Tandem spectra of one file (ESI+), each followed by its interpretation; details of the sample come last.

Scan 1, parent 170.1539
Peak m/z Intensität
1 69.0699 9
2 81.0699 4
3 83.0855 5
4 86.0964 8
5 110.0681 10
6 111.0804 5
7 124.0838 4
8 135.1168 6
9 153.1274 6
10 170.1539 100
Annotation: Likely formula C10H19NO ([M+H]+, ion C10H20NO+). Estimated probability 0.77. Retention time: 6.9 min.

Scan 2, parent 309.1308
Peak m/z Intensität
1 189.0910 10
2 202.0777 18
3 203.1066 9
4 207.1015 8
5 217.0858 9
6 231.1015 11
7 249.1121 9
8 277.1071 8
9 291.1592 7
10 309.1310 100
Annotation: Unknown. Retention time: 6.3 min.

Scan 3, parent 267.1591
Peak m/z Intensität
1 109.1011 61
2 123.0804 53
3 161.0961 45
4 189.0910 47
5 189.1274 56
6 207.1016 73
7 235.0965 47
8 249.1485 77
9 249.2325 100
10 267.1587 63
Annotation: Fragments: 249.1485 C15H21O3+, 207.1016 C12H15O3+, 109.1011 C8H13+. Ion formula C15H23O4+; adduct and structure open. Estimated probability 1.00. Retention time: 6.4 min.

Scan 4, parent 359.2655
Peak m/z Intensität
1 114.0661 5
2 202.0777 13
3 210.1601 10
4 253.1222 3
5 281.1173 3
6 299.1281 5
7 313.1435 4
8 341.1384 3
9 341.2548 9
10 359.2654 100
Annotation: Losses from the precursor: H2O to 341.2548. By mass alone: 114.0661 C4H8N3O+. Retention time: 5.5 min.

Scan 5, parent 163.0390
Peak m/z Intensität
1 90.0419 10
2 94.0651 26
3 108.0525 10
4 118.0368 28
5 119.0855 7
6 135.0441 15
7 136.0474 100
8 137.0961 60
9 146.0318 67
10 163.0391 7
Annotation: Best ion formula, uncertain: C9H7O3+. Some main peaks are unassigned, so the spectrum may be mixed. Retention time: 6.2 min.

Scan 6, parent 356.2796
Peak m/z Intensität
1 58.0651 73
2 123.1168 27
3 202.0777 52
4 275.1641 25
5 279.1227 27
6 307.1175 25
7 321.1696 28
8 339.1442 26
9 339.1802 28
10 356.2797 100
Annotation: Best ion formula, uncertain: C20H38NO4+. The call may need more than this one scan. Retention time: 7.0 min.

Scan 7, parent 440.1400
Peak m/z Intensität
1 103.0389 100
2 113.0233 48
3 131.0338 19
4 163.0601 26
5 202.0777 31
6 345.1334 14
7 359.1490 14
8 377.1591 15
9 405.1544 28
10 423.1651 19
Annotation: By mass alone: 163.0601 C6H11O5+, 131.0338 C5H7O4+, 113.0233 C5H5O3+, 103.0389 C4H7O3+. Often a marker: 163.0601 (hexose oxonium); isomers are possible. Retention time: 5.5 min.

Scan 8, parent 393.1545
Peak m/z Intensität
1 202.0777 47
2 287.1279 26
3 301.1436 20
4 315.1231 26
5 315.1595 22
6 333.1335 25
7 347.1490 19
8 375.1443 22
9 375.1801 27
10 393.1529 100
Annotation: Likely formula C20H24O8 ([M+H]+, ion C20H25O8+). Estimated probability 0.85. Retention time: 6.1 min.

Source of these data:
Mass spectrometer: Orbitrap Exploris 120
Preparation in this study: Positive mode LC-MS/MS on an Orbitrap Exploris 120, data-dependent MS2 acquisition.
Study design: Interlaboratory LC-MS comparison of marine dissolved organic matter and algal extracts. Samples include an algal extract, a marine DOM sample, and mixtures of the two at different ratios, measured in triplicate with blanks and QC.
This injection: method: positive mode, MS2, Orbitrap Exploris 120; material: algal extract mixed with marine dissolved organic matter
Data set: DOM Interlab LCMS Study - Lab 19
